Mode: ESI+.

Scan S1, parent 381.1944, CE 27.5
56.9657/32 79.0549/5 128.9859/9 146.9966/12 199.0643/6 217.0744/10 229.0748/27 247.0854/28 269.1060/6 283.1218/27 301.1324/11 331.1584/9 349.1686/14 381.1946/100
Precursor loses CH4O to 349.1686. Formula: undetermined. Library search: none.

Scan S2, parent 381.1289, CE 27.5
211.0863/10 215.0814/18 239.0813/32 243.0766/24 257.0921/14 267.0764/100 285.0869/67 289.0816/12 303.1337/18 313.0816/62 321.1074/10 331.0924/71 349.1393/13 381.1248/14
Ion C17H21N2O8+, likely [M+H]+ of C17H20N2O8; structure open.
Peak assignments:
211.0863 C13H11N2O+
215.0814 C12H11N2O2+
239.0813 C14H11N2O2+
243.0766 C13H11N2O3+
257.0921 C14H13N2O3+
267.0764 C15H11N2O3+
285.0869 C15H13N2O4+ (C2H8O4 lost)
289.0816 C14H13N2O5+ (C3H8O3 lost)
303.1337 C16H19N2O4+ (CH2O4 lost)
313.0816 C16H13N2O5+ (CH8O3 lost)
331.0924 C16H15N2O6+ (CH6O2 lost)

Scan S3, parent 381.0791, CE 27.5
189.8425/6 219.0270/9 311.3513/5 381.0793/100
Best ion formula, uncertain: C15H18NaO10+.

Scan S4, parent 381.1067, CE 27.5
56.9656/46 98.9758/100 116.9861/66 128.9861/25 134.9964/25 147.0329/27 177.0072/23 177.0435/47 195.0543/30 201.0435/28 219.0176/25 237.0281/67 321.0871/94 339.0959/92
Probably not a sample metabolite as such: calcium adduct ion, CaC10H28NO9Cl+.

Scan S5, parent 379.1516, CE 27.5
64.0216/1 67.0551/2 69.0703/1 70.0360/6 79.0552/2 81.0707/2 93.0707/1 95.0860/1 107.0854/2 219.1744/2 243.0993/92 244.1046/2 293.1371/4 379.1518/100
Best ion formula, uncertain: C21H24NaO5+.
Peak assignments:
243.0993 C13H16NaO3+
379.1518 C21H24NaO5+ (precursor)
Chance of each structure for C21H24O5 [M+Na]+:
8-Prenylafzelechin 5-methyl ether, COc1cc(O)c(CC=C(C)C)c2c1CC(O)C(c1ccc(O)cc1)O2 (0.11)
other (0.89)

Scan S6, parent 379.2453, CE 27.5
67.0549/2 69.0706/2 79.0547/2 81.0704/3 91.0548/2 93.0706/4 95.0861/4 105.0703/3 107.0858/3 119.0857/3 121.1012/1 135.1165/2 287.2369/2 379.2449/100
Ion C20H36NaO5+, likely [M+Na]+ of C20H36O5; structure open.
Peak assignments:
67.0549 C5H7+
69.0706 C5H9+
79.0547 C6H7+
81.0704 C6H9+
91.0548 C7H7+
93.0706 C7H9+
95.0861 C7H11+
105.0703 C8H9+
107.0858 C8H11+
119.0857 C9H11+
121.1012 C9H13+
135.1165 C10H15+
287.2369 C20H31O+ (H5NaO4 lost)
379.2449 C20H36NaO5+ (precursor)

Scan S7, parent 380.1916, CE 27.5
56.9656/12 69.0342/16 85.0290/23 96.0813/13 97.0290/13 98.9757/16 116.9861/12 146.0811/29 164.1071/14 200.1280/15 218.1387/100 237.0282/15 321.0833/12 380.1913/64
Best ion formula, uncertain: C16H30NO9+.
Peak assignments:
69.0342 C4H5O+
85.0290 C4H5O2+
96.0813 C6H10N+
97.0290 C5H5O2+
146.0811 C6H12NO3+
164.1071 C10H14NO+
200.1280 C10H18NO3+
218.1387 C10H20NO4+
380.1913 C16H30NO9+ (precursor)

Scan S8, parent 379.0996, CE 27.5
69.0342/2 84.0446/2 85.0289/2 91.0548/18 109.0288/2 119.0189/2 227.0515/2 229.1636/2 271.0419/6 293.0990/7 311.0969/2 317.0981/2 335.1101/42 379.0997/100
[M+Na]+ of C16H20O9; a weak lead is O=C(O)CC(=O)OCC1OC(OCc2ccccc2)C(O)C(O)C1O or something close to it.
Peak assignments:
69.0342 C4H5O+
85.0289 C4H5O2+
91.0548 C7H7+
109.0288 C6H5O2+
271.0419 C9H12NaO8+
335.1101 C15H20NaO7+ (CO2 lost)
379.0997 C16H20NaO9+ (precursor)
Chance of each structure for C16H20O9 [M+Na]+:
O=C(O)CC(=O)OCC1OC(OCc2ccccc2)C(O)C(O)C1O (0.52)
other (0.48)

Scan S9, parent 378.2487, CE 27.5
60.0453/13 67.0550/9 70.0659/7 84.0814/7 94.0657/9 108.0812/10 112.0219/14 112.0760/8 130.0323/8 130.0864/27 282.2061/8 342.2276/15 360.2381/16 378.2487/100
Best ion formula, uncertain: C18H36NO7+.
Peak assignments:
60.0453 C2H6NO+
67.0550 C5H7+
70.0659 C4H8N+
84.0814 C5H10N+
94.0657 C6H8N+
108.0812 C7H10N+
112.0760 C6H10NO+
130.0864 C6H12NO2+
282.2061 C16H28NO3+ (C2H8O4 lost)
342.2276 C18H32NO5+ (2 H2O lost)
360.2381 C18H34NO6+ (H2O lost)
378.2487 C18H36NO7+ (precursor)

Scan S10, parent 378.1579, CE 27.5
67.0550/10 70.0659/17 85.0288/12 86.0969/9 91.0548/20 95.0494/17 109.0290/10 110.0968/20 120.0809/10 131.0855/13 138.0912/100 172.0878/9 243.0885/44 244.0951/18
Fragments with one fitting formula: 138.0912 C8H12NO+, 131.0855 C10H11+, 120.0809 C8H10N+, 110.0968 C7H12N+, 109.0290 C6H5O2+, 95.0494 C6H7O+, 91.0548 C7H7+, 86.0969 C5H12N+, 85.0288 C4H5O2+. Formula: undetermined. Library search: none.

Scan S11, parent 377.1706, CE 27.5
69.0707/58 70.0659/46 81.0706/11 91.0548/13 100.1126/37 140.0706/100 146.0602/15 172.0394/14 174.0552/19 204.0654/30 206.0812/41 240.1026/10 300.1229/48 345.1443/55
Best ion formula, uncertain: C19H25N2O6+.
Peak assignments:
69.0707 C5H9+
70.0659 C4H8N+
81.0706 C6H9+
91.0548 C7H7+
100.1126 C6H14N+
140.0706 C7H10NO2+
146.0602 C9H8NO+
172.0394 C10H6NO2+
174.0552 C10H8NO2+
204.0654 C11H10NO3+
206.0812 C11H12NO3+
240.1026 C15H14NO2+
300.1229 C17H18NO4+ (C2H7NO2 lost)
345.1443 C18H21N2O5+ (CH4O lost)

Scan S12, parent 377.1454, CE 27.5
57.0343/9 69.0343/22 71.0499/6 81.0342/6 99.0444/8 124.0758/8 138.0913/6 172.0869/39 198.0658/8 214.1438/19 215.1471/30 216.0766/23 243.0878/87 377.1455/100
Likely Riboflavin, Cc1cc2nc3c(=O)[nH]c(=O)nc-3n(CC(O)C(O)C(O)CO)c2cc1C (C17H20N4O6, [M+H]+). Class: Pteridines and derivatives.
Peak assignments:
57.0343 C3H5O+
69.0343 C4H5O+
71.0499 C4H7O+
81.0342 C5H5O+
99.0444 C5H7O2+
124.0758 C7H10NO+
138.0913 C8H12NO+
172.0869 C10H10N3+
198.0658 C11H8N3O+
216.0766 C11H10N3O2+
243.0878 C12H11N4O2+ from *n1c2nc(=O)[nH]c(=O)c-2nc2cc(C)c(C)cc21
377.1455 C17H21N4O6+ (precursor)
Chance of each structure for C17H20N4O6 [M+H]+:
Riboflavin, Cc1cc2nc3c(=O)[nH]c(=O)nc-3n(CC(O)C(O)C(O)CO)c2cc1C (0.86)
Cc1cc2nc3[nH]c(=O)n(CC(O)C(O)C(O)CO)c(=O)c3nc2cc1C (0.03)
other (0.11)

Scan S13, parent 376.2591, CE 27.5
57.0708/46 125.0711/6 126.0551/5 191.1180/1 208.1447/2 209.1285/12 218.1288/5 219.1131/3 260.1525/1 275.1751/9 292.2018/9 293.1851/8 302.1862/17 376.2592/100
Likely CC(C)(C)C(=O)Nc1cc(NC(=O)C(C)(C)C)cc(NC(=O)C(C)(C)C)c1 (C21H33N3O3, [M+H]+). Class: Benzene and substituted derivatives.
Peak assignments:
57.0708 C4H9+ from *C(C)(C)C
125.0711 C6H9N2O+
126.0551 C6H8NO2+
208.1447 C11H18N3O+
209.1285 C11H17N2O2+
218.1288 C12H16N3O+
219.1131 C12H15N2O2+
275.1751 C16H23N2O2+ from *c1cc(NC(=O)C(C)(C)C)cc(NC(=O)C(C)(C)C)c1
292.2018 C16H26N3O2+ from *Nc1cc(NC(=O)C(C)(C)C)cc(NC(=O)C(C)(C)C)c1
302.1862 C17H24N3O2+ (C4H10O lost)
376.2592 C21H34N3O3+ (precursor)
Chance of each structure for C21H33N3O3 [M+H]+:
CC(C)(C)C(=O)Nc1cc(NC(=O)C(C)(C)C)cc(NC(=O)C(C)(C)C)c1 (0.75)
other (0.25)

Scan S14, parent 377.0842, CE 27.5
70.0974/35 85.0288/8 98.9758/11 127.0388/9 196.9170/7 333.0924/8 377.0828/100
Fragments with one fitting formula: 127.0388 C6H7O3+, 85.0288 C4H5O2+. Formula: undetermined. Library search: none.

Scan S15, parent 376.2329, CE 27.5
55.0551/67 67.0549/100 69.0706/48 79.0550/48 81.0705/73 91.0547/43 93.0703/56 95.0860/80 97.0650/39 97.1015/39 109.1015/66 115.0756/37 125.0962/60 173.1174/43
Ion C18H34NO7+, likely [M+NH4]+ of C18H30O7; structure open.
Peak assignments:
55.0551 C4H7+
67.0549 C5H7+
69.0706 C5H9+
79.0550 C6H7+
81.0705 C6H9+
91.0547 C7H7+
93.0703 C7H9+
95.0860 C7H11+
97.0650 C6H9O+
97.1015 C7H13+
109.1015 C8H13+
115.0756 C6H11O2+
125.0962 C8H13O+
173.1174 C9H17O3+

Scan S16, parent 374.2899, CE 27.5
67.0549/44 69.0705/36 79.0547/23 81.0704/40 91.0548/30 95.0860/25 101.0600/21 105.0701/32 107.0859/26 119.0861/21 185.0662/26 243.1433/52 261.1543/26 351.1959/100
Best ion formula, uncertain: C20H40NO5+.
Peak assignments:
67.0549 C5H7+
69.0705 C5H9+
79.0547 C6H7+
81.0704 C6H9+
91.0548 C7H7+
95.0860 C7H11+
101.0600 C5H9O2+
105.0701 C8H9+
107.0859 C8H11+
119.0861 C9H11+
Chance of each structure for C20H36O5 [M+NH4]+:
PGF1alpha (LMFA03010137), CCCCCC(O)C=CC1C(O)CC(O)C1CCCCCCC(=O)O (0.10)
other (0.90)

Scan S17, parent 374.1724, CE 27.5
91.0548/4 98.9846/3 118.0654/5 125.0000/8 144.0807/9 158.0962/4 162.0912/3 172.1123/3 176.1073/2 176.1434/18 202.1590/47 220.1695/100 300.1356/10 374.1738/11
Fragments with one fitting formula: 144.0807 C10H10N+. Candidate ion formulas, none certain: C17H29NO6P+ (score 0.16, explains 88%). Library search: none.

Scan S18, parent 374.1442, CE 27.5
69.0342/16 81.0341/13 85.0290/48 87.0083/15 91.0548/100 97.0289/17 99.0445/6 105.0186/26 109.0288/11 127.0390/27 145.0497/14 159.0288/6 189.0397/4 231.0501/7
[M+NH4]+ of C16H20O9; a weak lead is O=C(O)CC(=O)OCC1OC(OCc2ccccc2)C(O)C(O)C1O or something close to it.
Peak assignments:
69.0342 C4H5O+
81.0341 C5H5O+
85.0290 C4H5O2+
87.0083 C3H3O3+
91.0548 C7H7+
97.0289 C5H5O2+
99.0445 C5H7O2+
105.0186 C3H5O4+
109.0288 C6H5O2+
127.0390 C6H7O3+
145.0497 C6H9O4+
159.0288 C6H7O5+
231.0501 C9H11O7+
Chance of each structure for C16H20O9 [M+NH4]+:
O=C(O)CC(=O)OCC1OC(OCc2ccccc2)C(O)C(O)C1O (0.56)
other (0.44)

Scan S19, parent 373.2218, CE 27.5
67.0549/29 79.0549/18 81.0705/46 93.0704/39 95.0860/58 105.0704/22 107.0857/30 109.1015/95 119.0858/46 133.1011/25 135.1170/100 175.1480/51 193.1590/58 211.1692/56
Ion C19H33O7+, likely [M+H]+ of C19H32O7; structure open. Class: Fatty Acyls.
Peak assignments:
67.0549 C5H7+
79.0549 C6H7+
81.0705 C6H9+
93.0704 C7H9+
95.0860 C7H11+
105.0704 C8H9+
107.0857 C8H11+
109.1015 C8H13+
119.0858 C9H11+
133.1011 C10H13+
135.1170 C10H15+
175.1480 C13H19+
193.1590 C13H21O+
211.1692 C13H23O2+
Chance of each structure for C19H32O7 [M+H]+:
CC1=CC(=O)CC(C)(C)C1CCC(C)OC1OC(CO)C(O)C(O)C1O (0.12)
other (0.88)

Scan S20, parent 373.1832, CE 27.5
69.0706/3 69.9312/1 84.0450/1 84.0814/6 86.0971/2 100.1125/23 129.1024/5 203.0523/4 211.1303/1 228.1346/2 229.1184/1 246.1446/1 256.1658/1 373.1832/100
Fragments with one fitting formula: 129.1024 C6H13N2O+, 100.1125 C6H14N+, 86.0971 C5H12N+, 84.0814 C5H10N+. Candidate ion formulas, none certain: C14H25N6O6+ (score 0.13, explains 74%). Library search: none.

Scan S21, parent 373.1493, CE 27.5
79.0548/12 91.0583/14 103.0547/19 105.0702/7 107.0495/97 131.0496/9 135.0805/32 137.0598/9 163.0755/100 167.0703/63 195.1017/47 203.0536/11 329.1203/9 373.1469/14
Ion C17H25O9+, likely [M+H]+ of C17H24O9; structure open.
Peak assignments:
79.0548 C6H7+
103.0547 C8H7+
105.0702 C8H9+
107.0495 C7H7O+
131.0496 C9H7O+
135.0805 C9H11O+
137.0598 C8H9O2+
163.0755 C10H11O2+
167.0703 C9H11O3+
195.1017 C11H15O3+
373.1469 C17H25O9+ (precursor)

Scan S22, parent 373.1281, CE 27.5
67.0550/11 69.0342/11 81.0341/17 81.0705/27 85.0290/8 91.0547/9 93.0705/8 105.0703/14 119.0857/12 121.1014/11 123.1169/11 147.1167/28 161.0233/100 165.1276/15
Candidate ion formulas, none certain: C20H21O7+ (score 0.86, explains 75%). If right, neutral C20H20O7, [M+H]+. Assuming C20H21O7+: assigned ions: 161.0233 C9H5O3+, 147.1167 C11H15+, 123.1169 C9H15+, 121.1014 C9H13+, 119.0857 C9H11+, 105.0703 C8H9+, 93.0705 C7H9+, 91.0547 C7H7+, 85.0290 C4H5O2+, 81.0705 C6H9+, 81.0341 C5H5O+, 69.0342 C4H5O+, 67.0550 C5H7+. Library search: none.

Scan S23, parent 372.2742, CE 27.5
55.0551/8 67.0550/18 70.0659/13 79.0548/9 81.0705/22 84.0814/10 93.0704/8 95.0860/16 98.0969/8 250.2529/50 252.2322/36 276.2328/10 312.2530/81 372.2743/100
Ion C20H38NO5+, likely [M+H]+ of C20H37NO5; structure open.
Peak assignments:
55.0551 C4H7+
67.0550 C5H7+
70.0659 C4H8N+
79.0548 C6H7+
81.0705 C6H9+
84.0814 C5H10N+
93.0704 C7H9+
95.0860 C7H11+
98.0969 C6H12N+
250.2529 C17H32N+
252.2322 C16H30NO+
276.2328 C18H30NO+ (C2H8O4 lost)
312.2530 C18H34NO3+ (C2H4O2 lost)
372.2743 C20H38NO5+ (precursor)
Chance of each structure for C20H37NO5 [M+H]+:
CC1NC(CC(CC=O)CCCCCCCC(O)CC(=O)O)CCC1O (0.08)
CC(=O)OC(CCCCCCCCCC1CCC(O)C(C)N1)CC(=O)O (in silico) (0.05)
CC1C(O)CCC2CC(C(O)CCCCCCC(O)CC(=O)O)CCN21 (0.05)
CC(=O)OC1CCC(CCCCCCCCCC(O)CC(=O)O)NC1C (in silico) (0.04)
CC1NC(C2CCC(CCCCCC(O)CC(=O)O)C(O)C2)CCC1O (0.04)
other (0.74)

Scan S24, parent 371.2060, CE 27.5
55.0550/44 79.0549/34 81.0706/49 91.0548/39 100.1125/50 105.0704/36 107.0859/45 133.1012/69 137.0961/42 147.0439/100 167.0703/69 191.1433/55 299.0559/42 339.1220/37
Best ion formula, uncertain: C19H31O7+.
Peak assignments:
55.0550 C4H7+
79.0549 C6H7+
81.0706 C6H9+
91.0548 C7H7+
105.0704 C8H9+
107.0859 C8H11+
133.1012 C10H13+
137.0961 C9H13O+
147.0439 C9H7O2+
167.0703 C9H11O3+
191.1433 C13H19O+

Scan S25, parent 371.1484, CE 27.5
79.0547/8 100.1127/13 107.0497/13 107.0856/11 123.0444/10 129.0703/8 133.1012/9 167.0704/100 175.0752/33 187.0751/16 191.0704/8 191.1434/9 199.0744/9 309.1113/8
[M+H-H2O]+ of C21H24O7; a weak lead is Simulanol, COc1cc(C2Oc3c(OC)cc(C=CCO)cc3C2CO)cc(OC)c1O or something close to it.
Peak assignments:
79.0547 C6H7+
107.0497 C7H7O+
107.0856 C8H11+
123.0444 C7H7O2+
129.0703 C10H9+
133.1012 C10H13+
167.0704 C9H11O3+
175.0752 C11H11O2+
187.0751 C12H11O2+
191.0704 C11H11O3+
191.1434 C13H19O+
Chance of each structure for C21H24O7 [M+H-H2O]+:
Simulanol, COc1cc(C2Oc3c(OC)cc(C=CCO)cc3C2CO)cc(OC)c1O (0.38)
other (0.62)

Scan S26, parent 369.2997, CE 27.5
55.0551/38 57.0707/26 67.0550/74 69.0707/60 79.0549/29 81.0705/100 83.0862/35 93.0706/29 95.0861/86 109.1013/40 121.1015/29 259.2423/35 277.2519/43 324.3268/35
Best ion formula, uncertain: C22H41O4+. The call may need more than this one scan.
Peak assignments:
55.0551 C4H7+
57.0707 C4H9+
67.0550 C5H7+
69.0707 C5H9+
79.0549 C6H7+
81.0705 C6H9+
83.0862 C6H11+
93.0706 C7H9+
95.0861 C7H11+
109.1013 C8H13+
121.1015 C9H13+
259.2423 C19H31+

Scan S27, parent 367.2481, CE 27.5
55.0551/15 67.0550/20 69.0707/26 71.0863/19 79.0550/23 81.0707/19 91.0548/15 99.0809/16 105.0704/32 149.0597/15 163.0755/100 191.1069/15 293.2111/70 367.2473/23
Ion C21H35O5+, likely [M+H]+ of C21H34O5; structure open.
Peak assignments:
55.0551 C4H7+
67.0550 C5H7+
69.0707 C5H9+
71.0863 C5H11+
79.0550 C6H7+
81.0707 C6H9+
91.0548 C7H7+
99.0809 C6H11O+
105.0704 C8H9+
149.0597 C9H9O2+
163.0755 C10H11O2+
191.1069 C12H15O2+
293.2111 C18H29O3+ (C3H6O2 lost)
367.2473 C21H35O5+ (precursor)

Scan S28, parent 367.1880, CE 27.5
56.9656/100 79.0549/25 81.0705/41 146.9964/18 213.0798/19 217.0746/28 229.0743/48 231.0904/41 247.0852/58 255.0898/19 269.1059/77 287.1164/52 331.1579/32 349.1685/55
Likely metal adduct ion.

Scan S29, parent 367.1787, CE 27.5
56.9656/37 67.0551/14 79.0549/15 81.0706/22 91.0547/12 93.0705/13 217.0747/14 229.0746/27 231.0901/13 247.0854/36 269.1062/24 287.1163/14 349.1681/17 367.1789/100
Likely metal adduct ion.

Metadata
Source given for the study: Morus alba
MS platform: Q Exactive
Dataset: Reference metabolome of Morus alba, several tissues, redundant spectra removed
